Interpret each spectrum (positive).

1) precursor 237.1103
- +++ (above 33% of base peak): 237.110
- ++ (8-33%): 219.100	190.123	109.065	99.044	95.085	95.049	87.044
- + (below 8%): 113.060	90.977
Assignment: Losses from the precursor: H2O to 219.100. Low-mass fragments fit 99.044 C5H7O2+, 95.049 C6H7O+, 87.044 C4H7O2+. Observed at 80 s.

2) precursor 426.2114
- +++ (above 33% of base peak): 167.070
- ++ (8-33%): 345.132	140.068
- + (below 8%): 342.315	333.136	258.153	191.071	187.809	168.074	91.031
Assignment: Tentative composition C21H32NO8+. This scan alone may not settle the call. Observed at 131 s.

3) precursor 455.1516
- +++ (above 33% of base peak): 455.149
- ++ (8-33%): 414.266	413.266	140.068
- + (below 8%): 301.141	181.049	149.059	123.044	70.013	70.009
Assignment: Low-mass fragments fit 123.044 C7H7O2+. Observed at 154 s.

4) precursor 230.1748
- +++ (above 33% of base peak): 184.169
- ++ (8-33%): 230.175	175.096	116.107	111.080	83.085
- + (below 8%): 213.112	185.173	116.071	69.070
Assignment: Losses from the precursor: CH2O2 to 184.169. Peaks explained: 184.169 C11H22NO+, 116.107 C6H14NO+, 116.071 C5H10NO2+, 111.080 C7H11O+, 83.085 C6H11+, 69.070 C5H9+. Ion C12H24NO3+, likely [M+H]+ of C12H23NO3; structure open. Observed at 163 s.

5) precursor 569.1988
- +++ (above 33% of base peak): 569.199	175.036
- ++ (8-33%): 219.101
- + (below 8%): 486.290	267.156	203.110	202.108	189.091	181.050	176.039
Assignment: Ion C28H34NaO11+, likely [M+Na]+ of C28H34O11; structure open. Observed at 175 s.

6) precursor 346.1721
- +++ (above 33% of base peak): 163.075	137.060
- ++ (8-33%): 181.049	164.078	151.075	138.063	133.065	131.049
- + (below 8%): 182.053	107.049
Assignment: Ion C20H25O5+, likely [M+H]+ of C20H24O5; structure open. The selected precursor is its M+1 isotope peak. Observed at 221 s.

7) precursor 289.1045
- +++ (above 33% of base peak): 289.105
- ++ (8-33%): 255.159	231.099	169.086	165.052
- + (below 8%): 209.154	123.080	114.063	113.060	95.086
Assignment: Ion C14H18NaO5+, likely [M+Na]+ of C14H18O5; structure open. Observed at 230 s.

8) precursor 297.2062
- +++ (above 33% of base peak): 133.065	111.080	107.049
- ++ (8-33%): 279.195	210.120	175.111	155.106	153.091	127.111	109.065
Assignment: Losses from the precursor: H2O to 279.195. Tentative composition C17H29O4+. Observed at 249 s.

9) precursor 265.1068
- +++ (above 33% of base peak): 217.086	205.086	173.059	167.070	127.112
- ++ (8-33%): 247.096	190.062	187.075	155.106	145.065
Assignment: Losses from the precursor: H2O to 247.096, C2H4O2 to 205.086. Tentative composition C14H17O5+. This spectrum alone may not be enough to confirm it. Observed at 272 s.

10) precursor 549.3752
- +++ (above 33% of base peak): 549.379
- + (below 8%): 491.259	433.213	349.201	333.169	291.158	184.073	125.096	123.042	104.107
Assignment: Low-mass fragments fit 125.096 C8H13O+, 104.107 C5H14NO+. Possible markers: 104.107 (choline). Observed at 303 s.

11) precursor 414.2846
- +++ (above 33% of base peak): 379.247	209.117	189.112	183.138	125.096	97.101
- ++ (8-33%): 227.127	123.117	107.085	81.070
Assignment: Losses from the precursor: H2O + NH3 to 379.247. Ion C22H40NO6+, likely [M+NH4]+ of C22H36O6; structure open. This scan alone may not settle the call. Observed at 311 s.

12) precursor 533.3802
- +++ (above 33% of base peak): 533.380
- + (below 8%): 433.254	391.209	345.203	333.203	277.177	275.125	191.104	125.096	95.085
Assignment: Low-mass fragments fit 125.096 C8H13O+, 95.085 C7H11+. Observed at 335 s.

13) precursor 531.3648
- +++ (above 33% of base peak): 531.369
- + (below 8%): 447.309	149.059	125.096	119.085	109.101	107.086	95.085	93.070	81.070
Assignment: Tentative composition C32H51O6+. Observed at 357 s.

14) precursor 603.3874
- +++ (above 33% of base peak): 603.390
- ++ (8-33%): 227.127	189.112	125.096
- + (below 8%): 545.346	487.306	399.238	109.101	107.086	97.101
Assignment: Tentative formulas, best first: C35H55O8+ 0.89. Top candidate: [M+H]+ of C35H54O8. Assuming C35H55O8+: peaks explained: 227.127 C12H19O4+, 189.112 C9H17O4+, 125.096 C8H13O+. Observed at 362 s.

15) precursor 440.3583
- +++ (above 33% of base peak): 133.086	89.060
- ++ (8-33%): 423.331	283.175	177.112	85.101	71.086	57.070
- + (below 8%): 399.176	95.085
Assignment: Tentatively CCCCCCCCCCOCCOCCOCCOCCOCCOCCO or a related isomer (C22H46O7, [M+NH4]+). Observed at 390 s.
Possible structures for C22H46O7 [M+NH4]+ (probability): 0.62 CCCCCCCCCCOCCOCCOCCOCCOCCOCCO; 0.06 CC(C)CCCCCCCOCCOCCOCCOCCOCCOCCO; 0.32 other

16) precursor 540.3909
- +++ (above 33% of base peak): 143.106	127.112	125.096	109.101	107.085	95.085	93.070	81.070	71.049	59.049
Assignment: Low-mass fragments fit 125.096 C8H13O+, 109.101 C8H13+, 107.085 C8H11+. Observed at 397 s.

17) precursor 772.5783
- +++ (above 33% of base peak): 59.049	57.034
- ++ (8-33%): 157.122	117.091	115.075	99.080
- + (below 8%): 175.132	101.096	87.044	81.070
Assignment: Ion C39H82NO13+, likely [M+NH4]+ of C39H78O13; structure open. Observed at 621 s.
Possible structures for C39H78O13 [M+NH4]+ (probability): 0.13 C=CCOCC(C)OCC(C)OCC(C)OCC(C)OCC(C)OCC(C)OCC(C)OCC(C)OCC(C)OCC(C)OCC(C)OCC(C)O (in silico); 0.06 C=CCOC(C)COC(C)COC(C)COC(C)COC(C)COC(C)COC(C)COC(C)COC(C)COC(C)COC(C)COC(C)CO (in silico); 0.81 other

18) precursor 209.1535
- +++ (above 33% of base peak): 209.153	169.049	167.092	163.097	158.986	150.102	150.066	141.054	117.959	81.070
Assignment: Low-mass fragments fit 150.102 C8H12N3+, 81.070 C6H9+. Observed at 721 s.

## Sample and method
Source given for the study: built environment
MS platform: Q Exactive
Preparation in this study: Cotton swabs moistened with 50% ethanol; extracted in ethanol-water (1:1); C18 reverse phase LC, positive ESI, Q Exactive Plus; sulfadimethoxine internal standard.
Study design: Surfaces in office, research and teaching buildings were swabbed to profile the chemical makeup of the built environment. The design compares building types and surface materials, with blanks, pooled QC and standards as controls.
Sample: setting: office building; material: plastic surface swab; surface location: elevator_floorButton; extract: 50% ethanol; method: C18 positive ESI Q Exactive Plus
Dataset: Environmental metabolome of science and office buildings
Keywords: built environment
Repository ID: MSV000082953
